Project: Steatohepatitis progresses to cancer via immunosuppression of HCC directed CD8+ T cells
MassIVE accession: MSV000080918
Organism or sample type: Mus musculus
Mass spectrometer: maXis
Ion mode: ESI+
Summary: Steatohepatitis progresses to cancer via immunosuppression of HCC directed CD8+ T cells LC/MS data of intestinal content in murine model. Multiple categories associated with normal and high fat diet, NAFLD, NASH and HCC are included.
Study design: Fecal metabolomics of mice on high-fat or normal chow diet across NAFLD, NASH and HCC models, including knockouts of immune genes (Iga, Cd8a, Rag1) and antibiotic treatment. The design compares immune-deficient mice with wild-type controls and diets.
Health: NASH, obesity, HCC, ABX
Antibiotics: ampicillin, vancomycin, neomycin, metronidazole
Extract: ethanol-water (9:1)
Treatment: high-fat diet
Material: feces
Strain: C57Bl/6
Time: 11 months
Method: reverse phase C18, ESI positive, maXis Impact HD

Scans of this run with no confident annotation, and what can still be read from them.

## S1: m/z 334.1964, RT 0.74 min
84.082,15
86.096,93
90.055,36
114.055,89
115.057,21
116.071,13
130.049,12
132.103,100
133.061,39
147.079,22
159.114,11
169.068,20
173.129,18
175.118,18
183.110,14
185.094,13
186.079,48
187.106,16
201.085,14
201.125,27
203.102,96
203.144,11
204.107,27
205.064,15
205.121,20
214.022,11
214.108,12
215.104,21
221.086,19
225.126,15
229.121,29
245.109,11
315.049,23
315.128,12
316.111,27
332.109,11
Low-mass fragments fit 116.071 C5H10NO2+, 90.055 C3H8NO2+, 86.096 C5H12N+, 84.082 C5H10N+.

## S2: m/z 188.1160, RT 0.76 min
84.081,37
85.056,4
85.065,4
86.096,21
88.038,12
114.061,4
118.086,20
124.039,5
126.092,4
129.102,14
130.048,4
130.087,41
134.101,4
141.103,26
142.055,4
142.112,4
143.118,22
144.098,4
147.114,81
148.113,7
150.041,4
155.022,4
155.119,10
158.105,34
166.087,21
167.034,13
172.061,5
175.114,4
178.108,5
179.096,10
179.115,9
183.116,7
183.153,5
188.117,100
Precursor loses CH2O to 158.105. Low-mass fragments fit 118.086 C5H12NO2+, 86.096 C5H12N+, 84.081 C5H10N+.

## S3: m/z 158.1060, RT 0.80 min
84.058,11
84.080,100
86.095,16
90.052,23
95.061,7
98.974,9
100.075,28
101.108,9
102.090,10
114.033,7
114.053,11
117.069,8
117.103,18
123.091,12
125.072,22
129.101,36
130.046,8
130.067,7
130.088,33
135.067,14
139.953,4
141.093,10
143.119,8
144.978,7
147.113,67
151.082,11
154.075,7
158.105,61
Low-mass fragments fit 130.088 C6H12NO2+, 117.103 C5H13N2O+, 101.108 C5H13N2+, 84.080 C5H10N+.

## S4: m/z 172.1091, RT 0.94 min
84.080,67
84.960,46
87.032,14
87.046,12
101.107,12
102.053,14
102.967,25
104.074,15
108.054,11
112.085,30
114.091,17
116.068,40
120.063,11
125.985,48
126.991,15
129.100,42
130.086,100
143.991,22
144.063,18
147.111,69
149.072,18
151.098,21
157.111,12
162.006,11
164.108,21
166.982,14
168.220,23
Low-mass fragments fit 101.107 C5H13N2+, 87.046 C4H7O2+, 84.080 C5H10N+.

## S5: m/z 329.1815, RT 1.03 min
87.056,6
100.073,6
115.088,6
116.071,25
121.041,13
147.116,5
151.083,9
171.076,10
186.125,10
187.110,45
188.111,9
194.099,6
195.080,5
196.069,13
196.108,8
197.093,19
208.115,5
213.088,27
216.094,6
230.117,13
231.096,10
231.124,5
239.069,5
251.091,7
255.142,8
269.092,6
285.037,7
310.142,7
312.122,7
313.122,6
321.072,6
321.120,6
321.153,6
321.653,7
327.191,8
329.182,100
Low-mass fragments fit 116.071 C5H10NO2+, 115.088 C5H11N2O+, 87.056 C3H7N2O+.

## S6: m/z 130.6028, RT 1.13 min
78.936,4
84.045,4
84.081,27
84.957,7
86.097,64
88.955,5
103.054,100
No annotation.

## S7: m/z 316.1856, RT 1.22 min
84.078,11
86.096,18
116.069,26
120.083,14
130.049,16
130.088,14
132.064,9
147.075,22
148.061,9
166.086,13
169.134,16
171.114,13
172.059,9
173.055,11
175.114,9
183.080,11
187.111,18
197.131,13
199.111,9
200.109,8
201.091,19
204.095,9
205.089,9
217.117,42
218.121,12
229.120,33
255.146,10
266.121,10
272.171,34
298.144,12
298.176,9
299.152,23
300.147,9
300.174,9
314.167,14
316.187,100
Best ion formula, uncertain: C14H26N3O5+. This scan alone may not settle the call. (p = 0.70).
Fragment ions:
  86.096: C5H12N+
  120.083: C8H10N+ loss of C6H16N2O5
  130.049: C5H8NO3+ loss of C9H18N2O2
  130.088: C6H12NO2+ loss of C8H14N2O3
  132.064: C5H10NO3+ loss of C9H16N2O2
  148.061: C5H10NO4+ loss of C9H16N2O
  166.086: C9H12NO2+ loss of C5H14N2O3
  169.134: C9H17N2O+ loss of C5H9NO4
  171.114: C8H15N2O2+ loss of C6H11NO3
  173.055: C6H9N2O4+ loss of C8H17NO
  175.114: C12H15O+ loss of C2H11N3O4
  183.080: C13H11O+ loss of CH15N3O4
  187.111: C13H15O+ loss of CH11N3O4
  197.131: C10H17N2O2+ loss of C4H9NO3
  200.109: C13H14NO+ loss of CH12N2O4
  201.091: C13H13O2+ loss of CH13N3O3
  205.089: C12H13O3+ loss of C2H13N3O2
  217.117: C9H17N2O4+ loss of C5H9NO
  229.120: C10H17N2O4+ loss of C4H9NO
  298.176: C14H24N3O4+ loss of H2O
  316.187: precursor

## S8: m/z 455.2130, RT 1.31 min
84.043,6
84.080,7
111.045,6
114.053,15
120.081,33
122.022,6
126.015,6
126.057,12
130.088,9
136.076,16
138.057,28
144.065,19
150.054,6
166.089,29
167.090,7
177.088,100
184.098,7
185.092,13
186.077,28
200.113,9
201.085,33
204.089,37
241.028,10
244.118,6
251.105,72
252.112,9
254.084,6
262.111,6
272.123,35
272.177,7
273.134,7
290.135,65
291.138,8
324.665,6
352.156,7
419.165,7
Low-mass fragments fit 120.081 C8H10N+, 84.080 C5H10N+.
